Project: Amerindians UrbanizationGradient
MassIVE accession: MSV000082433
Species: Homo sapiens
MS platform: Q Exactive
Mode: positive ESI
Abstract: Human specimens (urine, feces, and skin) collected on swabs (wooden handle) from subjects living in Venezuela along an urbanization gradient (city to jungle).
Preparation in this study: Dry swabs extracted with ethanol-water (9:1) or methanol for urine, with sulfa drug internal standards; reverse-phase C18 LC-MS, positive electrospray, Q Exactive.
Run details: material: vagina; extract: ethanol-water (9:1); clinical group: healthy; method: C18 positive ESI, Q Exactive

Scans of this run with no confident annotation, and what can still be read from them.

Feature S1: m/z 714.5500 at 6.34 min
262.2528,100 <C18H32N+>
89.0599,44
57.0704,35 <C4H9+>
71.0859,32 <C5H11+>
283.2625,27 <C18H35O2+>
59.0497,24 <C3H7O+>
133.0862,19
311.2939,18 <C20H39O2+>
85.1014,18 <C6H13+>
95.0856,18 <C7H11+>
81.0701,17 <C6H9+>
87.0442,14 <C4H7O2+>
97.1013,14 <C7H13+>
107.0856,12 <C8H11+>
69.0703,12 <C5H9+>
83.0857,10 <C6H11+>
109.1012,10 <C8H13+>
121.1012,10
67.0546,9 <C5H7+>
149.0965,9 <C10H13O+>
93.0700,9 <C7H9+>
516.4765,8 <C34H62NO2+ loss of C6H14O7>
447.3484,8
263.2560,8
119.0856,8 <C9H11+>
125.0962,8
280.2633,7 <C18H34NO+>
167.1070,7 <C10H15O2+>
Result: Ion formula probably C40H76NO9+. This ion alone may not settle the call. (p = 0.71)

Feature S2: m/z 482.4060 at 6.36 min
89.0598,100
133.0860,56
283.1749,32 <C12H27O7+ loss of C13H29N>
111.0441,21 <C6H7O2+>
57.0704,20 <C4H9+>
71.0859,19 <C5H11+>
85.1013,13 <C6H13+>
177.1127,12
161.0961,8 <C11H13O+>
179.1068,8 <C11H15O2+>
239.1495,5 <C10H23O6+>
112.0473,5
195.1228,5 <C8H19O5+>
162.0995,4
Result: Likely formula C25H52O7 ([M+NH4]+, ion C25H56NO7+). (p = 0.81).
Chance of each structure for C25H52O7 [M+NH4]+: CCCCCCCCCCCCCOCCOCCOCCOCCOCCOCCO, p=0.13; CCCCCCCCCCCC(C)OCCOCCOCCOCCOCCOCCO (in silico), p=0.07; other, p=0.80

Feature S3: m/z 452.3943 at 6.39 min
89.0598,100
133.0860,55
239.1491,44 <C10H23O6+>
57.0704,44 <C4H9+>
71.0859,41 <C5H11+>
85.1014,35 <C6H13+>
95.0856,17 <C7H11+>
57.0340,15 <C3H5O+>
137.1324,15 <C10H17+>
81.0700,12 <C6H9+>
177.1121,11
59.0497,8 <C3H7O+>
123.1169,8 <C9H15+>
393.3520,7
109.1012,7 <C8H13+>
103.0754,7 <C5H11O2+>
447.3476,7
435.3672,7 <C24H51O6+ loss of NH3>
203.1794,7 <C15H23+>
69.0703,7 <C5H9+>
195.1227,6 <C8H19O5+>
99.1170,6 <C7H15+>
151.0965,6 <C6H15O4+>
157.1221,5 <C9H17O2+>
97.1011,5 <C7H13+>
Result: Tentatively CCCCCCCCCCCCCCOCCOCCOCCOCCOCCO or a related isomer (C24H50O6, [M+NH4]+). Class: Organooxygen compounds. (p = 0.52).
Chance of each structure for C24H50O6 [M+NH4]+: CCCCCCCCCCCCCCOCCOCCOCCOCCOCCO, p=0.37; other, p=0.63

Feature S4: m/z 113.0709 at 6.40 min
83.0606,100 <C4H7N2+ loss of CH2O>
54.0344,12 <C3H4N+ loss of C2H5NO>
71.0607,10 <C3H7N2+ loss of C2H2O>
113.0710,8 <C5H9N2O+ precursor>
70.0655,6 <C4H8N+ loss of HNCO>
96.0808,5
89.0020,4
Result: Likely formula C5H8N2O ([M+H]+, ion C5H9N2O+). (p = 0.77)

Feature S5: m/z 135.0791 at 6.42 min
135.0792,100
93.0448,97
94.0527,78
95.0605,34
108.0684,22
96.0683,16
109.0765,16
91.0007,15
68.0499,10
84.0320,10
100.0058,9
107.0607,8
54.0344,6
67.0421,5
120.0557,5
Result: Neutral losses: HCN to 108.0684. Low-mass fragments fit 120.0557 C6H6N3+, 107.0607 C6H7N2+, 95.0605 C5H7N2+, 93.0448 C5H5N2+, 68.0499 C4H6N+.

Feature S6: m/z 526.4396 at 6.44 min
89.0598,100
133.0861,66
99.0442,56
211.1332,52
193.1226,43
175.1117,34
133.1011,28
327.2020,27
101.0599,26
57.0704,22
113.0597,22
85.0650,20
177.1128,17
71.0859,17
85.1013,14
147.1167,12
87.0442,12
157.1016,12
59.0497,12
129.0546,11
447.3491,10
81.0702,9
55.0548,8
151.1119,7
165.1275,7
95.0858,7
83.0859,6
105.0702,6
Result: Low-mass fragments fit 165.1275 C11H17O+, 157.1016 C12H13+, 151.1119 C10H15O+, 147.1167 C11H15+, 133.1011 C10H13+, 133.0861 C6H13O3+, 129.0546 C6H9O3+, 113.0597 C6H9O2+, 105.0702 C8H9+, 101.0599 C5H9O2+, 99.0442 C5H7O2+, 95.0858 C7H11+, 89.0598 C4H9O2+, 87.0442 C4H7O2+, 85.1013 C6H13+, 85.0650 C5H9O+, 83.0859 C6H11+, 81.0702 C6H9+, 71.0859 C5H11+, 59.0497 C3H7O+, 57.0704 C4H9+, 55.0548 C4H7+.

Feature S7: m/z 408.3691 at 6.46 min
89.0599,100
195.1229,71 <C8H19O5+>
71.0859,52 <C5H11+>
57.0704,47 <C4H9+>
133.0860,44
85.1014,40 <C6H13+>
59.0496,16 <C3H7O+>
391.3416,13 <C22H47O5+ loss of NH3>
87.0443,13 <C4H7O2+>
107.0704,10 <C4H11O3+>
151.0968,10 <C6H15O4+>
109.1012,9 <C8H13+>
95.0858,8 <C7H11+>
81.0703,5 <C6H9+>
103.0755,5 <C5H11O2+>
87.0803,4 <C5H11O+>
Result: Tentatively 2-[2-[2-(2-tetradecoxyethoxy)ethoxy]ethoxy]ethanol, CCCCCCCCCCCCCCOCCOCCOCCOCCO or a related isomer (C22H46O5, [M+NH4]+). (p = 0.68).
Chance of each structure for C22H46O5 [M+NH4]+: 2-[2-[2-(2-tetradecoxyethoxy)ethoxy]ethoxy]ethanol, CCCCCCCCCCCCCCOCCOCCOCCOCCO, p=0.68; other, p=0.32

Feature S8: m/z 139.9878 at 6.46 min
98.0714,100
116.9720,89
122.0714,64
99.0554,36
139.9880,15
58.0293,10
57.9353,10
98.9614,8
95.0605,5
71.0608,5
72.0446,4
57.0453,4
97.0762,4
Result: Unassigned.
